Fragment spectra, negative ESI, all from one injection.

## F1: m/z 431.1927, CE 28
	57.0349  22 (C3H5O-)
	59.0142  21 (C2H3O2-)
	71.0131  14 (C3H3O2-)
	73.0289  13 (C3H5O2-)
	79.0603  7
	84.9907  8
	87.0088  86 (C3H3O3-)
	89.0244  25 (C3H5O3-)
	95.0502  12 (C6H7O-)
	97.0663  36 (C6H9O-)
	99.0456  24 (C5H7O2-)
	100.9337  11
	111.0822  12 (C7H11O-)
	112.9861  61
	113.0253  8 (C5H5O3-)
	113.0610  17 (C6H9O2-)
	123.0818  8 (C8H11O-)
	125.0619  13 (C7H9O2-)
	127.0404  10 (C6H7O3-)
	129.0570  9
	139.0773  9 (C8H11O2-)
	143.0719  23 (C7H11O3-)
	155.1080  69 (C9H15O2-)
	157.0513  8 (C7H9O4-)
	158.9768  24
	159.0668  16 (C7H11O4-)
	213.7602  17
	213.7847  15
	223.0959  100
	224.0993  10
	227.0536  9
	295.0809  33
	300.9736  16
	323.1536  8
	385.1905  47
Interpretation: Ion formula probably C20H31O10-. The spectrum may be mixed. tR 1.4 min.

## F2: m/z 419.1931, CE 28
	57.0349  51 (C3H5O-)
	59.0143  45 (C2H3O2-)
	61.9883  31
	71.0132  17 (C3H3O2-)
	73.0289  35 (C3H5O2-)
	87.0088  96 (C3H3O3-)
	89.0246  51 (C3H5O3-)
	95.0505  20 (C6H7O-)
	97.0664  53 (C6H9O-)
	99.0456  77 (C5H7O2-)
	112.9860  100
	113.0613  43 (C6H9O2-)
	127.0403  15 (C6H7O3-)
	151.0262  14
	157.0135  19 (C6H5O5-)
	159.0660  16 (C7H11O4-)
	214.9722  48
	216.0324  12
	216.1780  14
	267.0735  26 (C9H15O9- loss of C10H16O)
	282.9603  25
	335.0625  13
	373.1881  47 (C18H29O8- loss of CH2O2)
	373.6848  14
	419.1915  28 (precursor)
Interpretation: Ion formula probably C19H31O10-. The spectrum may be mixed. tR 1.4 min.

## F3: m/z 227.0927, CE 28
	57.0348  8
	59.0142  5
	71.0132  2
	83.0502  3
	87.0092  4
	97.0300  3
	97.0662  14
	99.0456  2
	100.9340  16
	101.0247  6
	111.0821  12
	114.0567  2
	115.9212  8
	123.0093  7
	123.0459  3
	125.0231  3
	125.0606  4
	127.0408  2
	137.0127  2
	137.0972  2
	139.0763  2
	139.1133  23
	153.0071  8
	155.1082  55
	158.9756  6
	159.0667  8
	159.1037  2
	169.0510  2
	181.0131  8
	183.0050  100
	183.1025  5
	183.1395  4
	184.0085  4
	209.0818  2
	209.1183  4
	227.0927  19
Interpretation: Ion C11H15O5-, likely [M-H]- of C11H16O5; structure open. The spectrum may be mixed. tR 1.3 min.

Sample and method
Sample origin: Mus musculus
MS platform: Thermo Q Exactive HF hybrid Orbitrap
Preparation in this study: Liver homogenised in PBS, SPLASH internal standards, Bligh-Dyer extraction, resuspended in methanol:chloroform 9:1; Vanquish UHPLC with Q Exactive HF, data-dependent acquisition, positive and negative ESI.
Study design: Lipidomics of liver from wild-type and Cyp2c44 knockout mice on standard chow, testing whether loss of the epoxygenase changes hepatic lipid and fatty acid levels. Liver homogenates were analysed in positive and negative ionisation modes.
Material: liver
Medium: standard chow diet
Data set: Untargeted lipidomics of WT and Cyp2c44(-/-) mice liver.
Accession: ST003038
